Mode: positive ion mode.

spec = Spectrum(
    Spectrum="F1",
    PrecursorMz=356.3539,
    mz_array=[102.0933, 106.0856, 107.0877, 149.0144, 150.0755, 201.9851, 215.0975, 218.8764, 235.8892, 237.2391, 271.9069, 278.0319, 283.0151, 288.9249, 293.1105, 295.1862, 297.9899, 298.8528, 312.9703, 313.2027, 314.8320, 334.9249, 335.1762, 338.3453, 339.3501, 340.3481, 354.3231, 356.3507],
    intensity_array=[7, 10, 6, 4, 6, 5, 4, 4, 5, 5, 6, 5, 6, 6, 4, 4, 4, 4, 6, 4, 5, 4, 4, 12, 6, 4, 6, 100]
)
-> Tentative composition C22H46NO2+. A better scan would help confirm this. RT 9.3 min.

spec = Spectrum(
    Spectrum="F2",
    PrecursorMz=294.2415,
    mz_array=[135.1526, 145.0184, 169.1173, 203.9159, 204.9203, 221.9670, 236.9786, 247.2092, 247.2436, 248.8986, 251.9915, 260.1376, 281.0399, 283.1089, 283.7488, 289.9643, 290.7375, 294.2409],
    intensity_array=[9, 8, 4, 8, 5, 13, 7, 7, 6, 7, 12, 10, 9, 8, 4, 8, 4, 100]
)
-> Ion formula C16H33NNaO2+; adduct and structure open. This ion alone may not settle the call. RT 9.4 min.

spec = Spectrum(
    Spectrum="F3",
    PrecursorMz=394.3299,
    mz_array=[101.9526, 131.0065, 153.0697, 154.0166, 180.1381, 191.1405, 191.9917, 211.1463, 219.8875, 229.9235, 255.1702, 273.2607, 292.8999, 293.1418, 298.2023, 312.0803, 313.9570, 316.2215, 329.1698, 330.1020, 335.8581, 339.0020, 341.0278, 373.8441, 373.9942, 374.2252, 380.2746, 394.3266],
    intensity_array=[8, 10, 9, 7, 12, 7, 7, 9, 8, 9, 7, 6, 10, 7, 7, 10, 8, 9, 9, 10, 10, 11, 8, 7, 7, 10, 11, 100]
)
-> Tentative composition C22H45NNaO3+. This ion alone may not settle the call. RT 9.5 min.

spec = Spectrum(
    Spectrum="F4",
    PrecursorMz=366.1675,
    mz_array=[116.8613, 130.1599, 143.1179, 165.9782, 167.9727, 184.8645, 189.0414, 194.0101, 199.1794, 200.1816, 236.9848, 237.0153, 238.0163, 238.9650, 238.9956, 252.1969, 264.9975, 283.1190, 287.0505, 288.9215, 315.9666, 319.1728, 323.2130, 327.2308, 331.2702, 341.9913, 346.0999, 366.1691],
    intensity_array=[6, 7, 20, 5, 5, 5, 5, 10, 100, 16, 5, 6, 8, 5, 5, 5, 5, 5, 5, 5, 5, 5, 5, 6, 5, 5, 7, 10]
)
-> C18H28N3OS2+; most likely C18H27N3OS2 as [M+H]+. No structure assigned. Class: Benzothiazoles. A better scan would help confirm this. Estimated probability 0.90. RT 9.5 min.
Annotated peaks: 130.1599: C8H20N+; 143.1179: C7H15N2O+; 165.9782: C7H4NS2+; 189.0414: C8H13OS2+; 194.0101: C9H8NS2+; 199.1794: C11H23N2O+; 237.0153: C10H9N2OS2+; 283.1190: C15H23OS2+ (C3H5N3 lost); 366.1691: C18H28N3OS2+ precursor

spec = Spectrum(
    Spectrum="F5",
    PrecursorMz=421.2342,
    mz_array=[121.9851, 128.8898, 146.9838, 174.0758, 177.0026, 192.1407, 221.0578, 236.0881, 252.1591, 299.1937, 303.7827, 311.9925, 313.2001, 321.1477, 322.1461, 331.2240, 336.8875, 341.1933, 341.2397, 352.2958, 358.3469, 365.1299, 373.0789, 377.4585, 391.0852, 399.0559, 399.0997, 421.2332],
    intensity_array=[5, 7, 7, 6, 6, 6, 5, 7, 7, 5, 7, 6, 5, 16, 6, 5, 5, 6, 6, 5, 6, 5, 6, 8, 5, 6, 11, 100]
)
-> Tentative composition C18H39NaO7P+. A better scan would help confirm this. RT 9.5 min.

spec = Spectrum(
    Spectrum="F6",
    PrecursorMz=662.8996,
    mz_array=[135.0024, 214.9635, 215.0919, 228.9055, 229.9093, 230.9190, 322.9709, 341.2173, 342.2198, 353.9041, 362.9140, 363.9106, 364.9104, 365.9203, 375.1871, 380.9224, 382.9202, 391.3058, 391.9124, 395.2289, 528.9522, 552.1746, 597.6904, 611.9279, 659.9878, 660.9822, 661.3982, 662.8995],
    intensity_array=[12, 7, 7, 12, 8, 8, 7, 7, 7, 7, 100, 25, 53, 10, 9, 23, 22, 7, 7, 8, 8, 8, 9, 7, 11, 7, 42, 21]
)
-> Reads as inorganic or metal-containing ion. A better scan would help confirm this. Estimated probability 0.67. RT 9.8 min.

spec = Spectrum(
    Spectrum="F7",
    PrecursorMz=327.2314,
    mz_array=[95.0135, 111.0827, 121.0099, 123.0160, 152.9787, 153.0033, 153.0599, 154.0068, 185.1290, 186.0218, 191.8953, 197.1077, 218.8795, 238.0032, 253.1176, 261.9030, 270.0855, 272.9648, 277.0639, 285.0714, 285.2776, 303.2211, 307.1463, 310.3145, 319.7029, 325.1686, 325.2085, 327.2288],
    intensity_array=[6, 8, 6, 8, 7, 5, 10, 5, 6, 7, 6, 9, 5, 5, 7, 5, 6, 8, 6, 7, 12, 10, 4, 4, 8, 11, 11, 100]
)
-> Tentative composition C20H32NaO2+. This ion alone may not settle the call. RT 9.8 min.

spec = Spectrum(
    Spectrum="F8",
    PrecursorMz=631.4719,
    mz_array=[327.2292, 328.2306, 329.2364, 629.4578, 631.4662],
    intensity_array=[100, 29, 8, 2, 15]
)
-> Tentative composition C40H64NaO4+. A better scan would help confirm this. Estimated probability 0.70. RT 10.0 min.

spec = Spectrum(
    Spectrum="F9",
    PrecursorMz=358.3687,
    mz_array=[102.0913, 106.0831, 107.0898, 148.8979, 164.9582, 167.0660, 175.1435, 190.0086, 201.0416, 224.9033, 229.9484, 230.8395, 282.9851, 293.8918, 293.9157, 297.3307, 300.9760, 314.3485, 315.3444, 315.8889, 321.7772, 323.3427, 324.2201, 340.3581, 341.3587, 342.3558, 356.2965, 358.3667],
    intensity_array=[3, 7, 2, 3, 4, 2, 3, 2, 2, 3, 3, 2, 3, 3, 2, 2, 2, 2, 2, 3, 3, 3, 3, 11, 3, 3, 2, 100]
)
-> Tentative composition C22H48NO2+. RT 10.0 min.

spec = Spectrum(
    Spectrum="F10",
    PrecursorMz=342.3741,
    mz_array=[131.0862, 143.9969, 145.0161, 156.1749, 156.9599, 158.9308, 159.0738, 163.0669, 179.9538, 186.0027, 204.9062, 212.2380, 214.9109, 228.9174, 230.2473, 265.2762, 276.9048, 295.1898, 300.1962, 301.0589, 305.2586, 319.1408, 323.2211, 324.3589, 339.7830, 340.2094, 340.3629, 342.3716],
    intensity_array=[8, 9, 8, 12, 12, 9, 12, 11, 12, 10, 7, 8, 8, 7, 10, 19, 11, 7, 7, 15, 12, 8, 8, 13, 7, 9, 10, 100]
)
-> Tentative composition C22H48NO+. Possibly formed in the source. RT 10.1 min.

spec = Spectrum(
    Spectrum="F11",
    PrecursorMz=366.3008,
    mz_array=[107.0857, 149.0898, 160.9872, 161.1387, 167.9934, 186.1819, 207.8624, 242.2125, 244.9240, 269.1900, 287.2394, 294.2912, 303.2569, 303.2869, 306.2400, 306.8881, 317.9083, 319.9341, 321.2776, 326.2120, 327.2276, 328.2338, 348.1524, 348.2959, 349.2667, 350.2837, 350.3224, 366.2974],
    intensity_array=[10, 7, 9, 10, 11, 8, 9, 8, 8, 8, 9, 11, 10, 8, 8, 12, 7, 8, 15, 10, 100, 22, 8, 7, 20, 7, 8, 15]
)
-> Tentative composition C22H40NO3+. Some main peaks are unassigned, so the spectrum may be mixed. RT 10.1 min.

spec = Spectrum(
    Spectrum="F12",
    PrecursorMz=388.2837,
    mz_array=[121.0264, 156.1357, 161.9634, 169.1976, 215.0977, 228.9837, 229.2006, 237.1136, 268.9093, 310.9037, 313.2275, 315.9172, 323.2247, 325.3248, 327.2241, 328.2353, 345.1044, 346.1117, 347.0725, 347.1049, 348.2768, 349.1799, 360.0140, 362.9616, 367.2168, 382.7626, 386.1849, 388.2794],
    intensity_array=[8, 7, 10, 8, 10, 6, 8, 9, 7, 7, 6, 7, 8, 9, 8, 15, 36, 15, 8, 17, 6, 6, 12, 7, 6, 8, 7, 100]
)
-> Tentative composition C22H39NNaO3+. This ion alone may not settle the call. RT 10.1 min.

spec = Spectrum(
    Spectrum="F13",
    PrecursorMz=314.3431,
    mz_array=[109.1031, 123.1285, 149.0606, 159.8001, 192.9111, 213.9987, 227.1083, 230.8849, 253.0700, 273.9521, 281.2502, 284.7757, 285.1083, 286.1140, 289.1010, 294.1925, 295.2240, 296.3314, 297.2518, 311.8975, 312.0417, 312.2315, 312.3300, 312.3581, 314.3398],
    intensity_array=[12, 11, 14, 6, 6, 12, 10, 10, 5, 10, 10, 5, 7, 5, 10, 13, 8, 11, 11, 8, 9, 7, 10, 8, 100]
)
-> Tentative composition C20H44NO+. A better scan would help confirm this. RT 10.2 min.

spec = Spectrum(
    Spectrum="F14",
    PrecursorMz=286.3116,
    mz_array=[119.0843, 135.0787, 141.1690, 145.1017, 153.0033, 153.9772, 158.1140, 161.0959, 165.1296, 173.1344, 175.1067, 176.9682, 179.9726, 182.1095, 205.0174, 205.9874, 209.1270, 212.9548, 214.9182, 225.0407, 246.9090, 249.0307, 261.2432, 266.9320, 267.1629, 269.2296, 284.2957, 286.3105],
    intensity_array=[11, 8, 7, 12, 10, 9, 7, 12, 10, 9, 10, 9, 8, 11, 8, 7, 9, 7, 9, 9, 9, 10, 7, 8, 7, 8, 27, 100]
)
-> Tentative composition C18H40NO+. RT 10.2 min.

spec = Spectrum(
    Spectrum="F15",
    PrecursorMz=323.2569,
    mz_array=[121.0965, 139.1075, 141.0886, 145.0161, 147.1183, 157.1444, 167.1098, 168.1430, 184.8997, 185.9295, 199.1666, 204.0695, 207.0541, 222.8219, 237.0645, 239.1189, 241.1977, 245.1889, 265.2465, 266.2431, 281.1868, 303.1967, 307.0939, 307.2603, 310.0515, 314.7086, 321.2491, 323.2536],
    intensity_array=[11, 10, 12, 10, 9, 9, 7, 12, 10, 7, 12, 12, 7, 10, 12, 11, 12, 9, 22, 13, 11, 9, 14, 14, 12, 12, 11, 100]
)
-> Tentative composition C20H35O3+. A better scan would help confirm this. Some main peaks are unassigned, so the spectrum may be mixed. RT 10.3 min.

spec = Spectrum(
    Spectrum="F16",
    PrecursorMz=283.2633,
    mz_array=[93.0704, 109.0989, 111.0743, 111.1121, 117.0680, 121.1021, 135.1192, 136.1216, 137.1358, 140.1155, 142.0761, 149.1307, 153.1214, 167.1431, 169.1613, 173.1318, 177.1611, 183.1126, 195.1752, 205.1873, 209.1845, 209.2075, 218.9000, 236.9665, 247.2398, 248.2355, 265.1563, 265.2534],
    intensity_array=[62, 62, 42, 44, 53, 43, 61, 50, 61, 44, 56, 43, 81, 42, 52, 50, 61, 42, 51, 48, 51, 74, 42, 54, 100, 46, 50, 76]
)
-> Tentative composition C18H35O2+. Some main peaks are unassigned, so the spectrum may be mixed. RT 10.3 min.

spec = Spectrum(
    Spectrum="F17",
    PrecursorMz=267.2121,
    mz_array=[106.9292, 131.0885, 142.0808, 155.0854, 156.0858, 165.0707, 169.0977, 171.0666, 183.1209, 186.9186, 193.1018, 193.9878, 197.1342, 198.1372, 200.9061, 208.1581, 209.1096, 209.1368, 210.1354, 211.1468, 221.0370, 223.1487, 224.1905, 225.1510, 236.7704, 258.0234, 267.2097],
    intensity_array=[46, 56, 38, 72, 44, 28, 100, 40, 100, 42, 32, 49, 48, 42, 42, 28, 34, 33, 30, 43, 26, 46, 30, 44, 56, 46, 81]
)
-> Tentative composition C20H27+. A better scan would help confirm this. Some main peaks are unassigned, so the spectrum may be mixed. RT 10.4 min.

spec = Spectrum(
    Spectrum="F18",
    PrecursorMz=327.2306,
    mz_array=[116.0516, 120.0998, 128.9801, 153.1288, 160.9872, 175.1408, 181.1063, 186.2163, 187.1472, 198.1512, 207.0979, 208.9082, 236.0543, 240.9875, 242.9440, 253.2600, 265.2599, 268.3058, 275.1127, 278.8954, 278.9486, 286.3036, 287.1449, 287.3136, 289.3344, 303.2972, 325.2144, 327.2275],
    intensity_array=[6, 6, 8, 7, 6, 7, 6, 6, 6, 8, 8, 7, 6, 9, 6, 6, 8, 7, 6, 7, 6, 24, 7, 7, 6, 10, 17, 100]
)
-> Ion formula C20H32NaO2+; adduct and structure open. This ion alone may not settle the call. RT 10.6 min.

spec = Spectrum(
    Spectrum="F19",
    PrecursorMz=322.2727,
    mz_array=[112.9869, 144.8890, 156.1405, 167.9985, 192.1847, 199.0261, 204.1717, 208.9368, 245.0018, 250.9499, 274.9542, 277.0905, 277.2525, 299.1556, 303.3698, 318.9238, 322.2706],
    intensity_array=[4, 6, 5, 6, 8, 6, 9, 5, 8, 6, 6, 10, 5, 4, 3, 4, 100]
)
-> Tentative composition C20H36NO2+. A better scan would help confirm this. RT 10.7 min.

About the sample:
Organism: Streptococcus parasanguinis
Mass spectrometer: maXis
Run details: material: biofilm extract
Title: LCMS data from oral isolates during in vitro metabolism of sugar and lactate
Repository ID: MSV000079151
